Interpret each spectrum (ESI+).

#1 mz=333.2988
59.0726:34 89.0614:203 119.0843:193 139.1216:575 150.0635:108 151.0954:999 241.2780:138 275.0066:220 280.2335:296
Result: Ion formula probably C19H41O4+. Elutes at 2.3 min.

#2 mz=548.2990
111.0445:15 119.0868:706[C9H11+] 129.0553:19 133.0657:178[C9H9O+] 135.0809:31 235.1481:48[C18H19+] 237.1636:22 243.1020:33 261.1122:17 263.1281:285[C15H19O4+] 277.1084:14 279.1232:17 307.1173:94[C16H19O6+] 397.2005:257[C24H29O5+] 411.1791:137[C24H27O6+] 529.5764:18 531.2717:999[C33H39O6+] 548.2995:239[C33H42NO6+ precursor]
Result: Ion C33H42NO6+, likely [M+NH4]+ of C33H38O6; structure open. Elutes at 2.2 min.

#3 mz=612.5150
185.1169:33 279.2314:258[C18H31O2+] 281.2450:31 297.2416:74[C18H33O3+] 315.2529:78[C18H35O4+] 375.3607:44[C26H47O+] 391.3540:149 405.3713:169[C27H49O2+] 429.3710:37 435.3436:196 447.3821:46 463.3782:53 477.3912:65 541.4552:60 559.4691:547[C36H63O4+] 577.4794:999[C36H65O5+] 595.4912:596[C36H67O6+] 612.5142:167[C36H70NO6+ precursor]
Result: Ion C36H70NO6+, likely [M+NH4]+ of C36H66O6; structure open. Elutes at 2.4 min.

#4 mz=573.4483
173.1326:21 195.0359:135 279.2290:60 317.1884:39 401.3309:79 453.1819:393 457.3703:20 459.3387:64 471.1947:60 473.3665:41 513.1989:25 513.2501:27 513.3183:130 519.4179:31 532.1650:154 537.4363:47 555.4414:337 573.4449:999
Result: Neutral losses: H2O to 555.4414. By mass alone: 173.1326 C13H17+. No confident formula. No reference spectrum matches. Elutes at 2.3 min.

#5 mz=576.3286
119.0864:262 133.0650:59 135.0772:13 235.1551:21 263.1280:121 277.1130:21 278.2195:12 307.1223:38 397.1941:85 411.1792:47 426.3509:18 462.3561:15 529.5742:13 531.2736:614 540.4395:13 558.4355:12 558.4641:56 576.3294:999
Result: Neutral losses: C2H7N to 531.2736. By mass alone: 119.0864 C9H11+. No confident formula. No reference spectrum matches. Elutes at 2.3 min.

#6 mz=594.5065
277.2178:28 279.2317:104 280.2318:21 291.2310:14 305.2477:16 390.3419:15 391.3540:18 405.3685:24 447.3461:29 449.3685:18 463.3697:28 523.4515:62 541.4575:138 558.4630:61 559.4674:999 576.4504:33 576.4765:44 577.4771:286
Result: Ion formula probably C36H68NO5+. This ion alone may not settle the call. Elutes at 2.4 min.

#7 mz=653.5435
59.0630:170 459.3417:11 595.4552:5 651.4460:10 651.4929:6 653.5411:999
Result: Ion formula probably C38H73N2O6+. This ion alone may not settle the call. Elutes at 2.4 min.

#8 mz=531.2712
91.0553:10 117.0701:11 119.0861:549[C9H11+] 133.0648:102[C9H9O+] 135.0823:11 235.1464:28[C18H19+] 237.1615:11 243.0988:23 261.1100:13 263.1267:43[C15H19O4+] 277.1136:9 279.1180:11 295.1125:7 307.1171:41[C16H19O6+] 397.1976:84[C31H25+] 411.1783:79[C24H27O6+] 472.2960:8 531.2729:999[C33H39O6+ precursor]
Result: Ion formula probably C33H39O6+. This ion alone may not settle the call. Elutes at 2.3 min.

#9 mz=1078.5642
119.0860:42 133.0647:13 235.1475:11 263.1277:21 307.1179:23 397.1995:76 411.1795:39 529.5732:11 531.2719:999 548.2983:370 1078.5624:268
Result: Ion formula probably C66H80NO12+. This ion alone may not settle the call. Some main peaks are unassigned, so the spectrum may be mixed. Elutes at 2.2 min.

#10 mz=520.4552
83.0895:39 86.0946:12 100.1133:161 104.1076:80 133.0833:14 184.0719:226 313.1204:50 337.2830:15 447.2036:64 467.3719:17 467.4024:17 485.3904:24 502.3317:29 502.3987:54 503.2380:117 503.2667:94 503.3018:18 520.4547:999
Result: By mass alone: 104.1076 C5H14NO+, 100.1133 C6H14N+. Often a marker: 104.1076 (choline); isomers are possible. No confident formula. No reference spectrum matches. Elutes at 2.2 min.

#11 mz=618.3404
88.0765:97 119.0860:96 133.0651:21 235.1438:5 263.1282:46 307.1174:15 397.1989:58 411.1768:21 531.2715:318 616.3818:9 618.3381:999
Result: By mass alone: 119.0860 C9H11+, 88.0765 C4H10NO+. Candidate ion formulas, none certain: C30H53NO10P+ (score 0.10, explains 92%). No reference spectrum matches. Elutes at 2.2 min.

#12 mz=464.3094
81.0686:16 171.1377:54[C10H19O2+] 171.1482:22 223.0599:14 282.0514:10 292.3000:271[C20H38N+] 292.3321:21 310.3071:143 317.2424:14 345.2078:50 390.2755:53[C20H41NO4P+] 401.3480:12 429.3392:31 446.2990:156 446.3197:40 447.3382:26 447.3743:13 464.3118:999[C23H47NO6P+ precursor]
Result: A weak lead: LPE O-18:2, C23H46NO6P, [M+H]+. A better scan would help confirm this. Elutes at 2.3 min.

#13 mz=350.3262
71.0879:10 89.0608:249 107.0689:13 133.0861:84 151.0963:999[C6H15O4+] 333.2988:347[C19H41O4+] 350.3261:237[C19H44NO4+ precursor]
Result: [M+NH4]+ of C19H40O4; a weak lead is 2-[2-(2-tridecoxyethoxy)ethoxy]ethanol, CCCCCCCCCCCCCOCCOCCOCCO or something close to it. Elutes at 2.3 min.
Ranked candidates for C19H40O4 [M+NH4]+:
2-[2-(2-tridecoxyethoxy)ethoxy]ethanol, CCCCCCCCCCCCCOCCOCCOCCO 0.51
other 0.49

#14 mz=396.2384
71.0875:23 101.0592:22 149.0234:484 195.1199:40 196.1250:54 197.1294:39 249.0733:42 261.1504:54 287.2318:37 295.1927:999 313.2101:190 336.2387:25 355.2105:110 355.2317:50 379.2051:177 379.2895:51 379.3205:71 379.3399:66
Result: Candidate ion formulas, none certain: C18H38NO6S+ (score 0.10, explains 55%). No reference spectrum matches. Elutes at 2.4 min.

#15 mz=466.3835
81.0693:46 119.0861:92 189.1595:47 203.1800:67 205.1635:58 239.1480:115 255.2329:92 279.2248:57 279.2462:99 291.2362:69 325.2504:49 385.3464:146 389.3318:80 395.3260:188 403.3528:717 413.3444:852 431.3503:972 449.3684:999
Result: Ion formula probably C28H52NO4+. The call may need more than this one scan. Elutes at 2.2 min.

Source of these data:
Organism or sample type: Homo sapiens
Method: positive mode QTOF
Material: fasted plasma
Clinical group: bipolar disorder (type I)
Title: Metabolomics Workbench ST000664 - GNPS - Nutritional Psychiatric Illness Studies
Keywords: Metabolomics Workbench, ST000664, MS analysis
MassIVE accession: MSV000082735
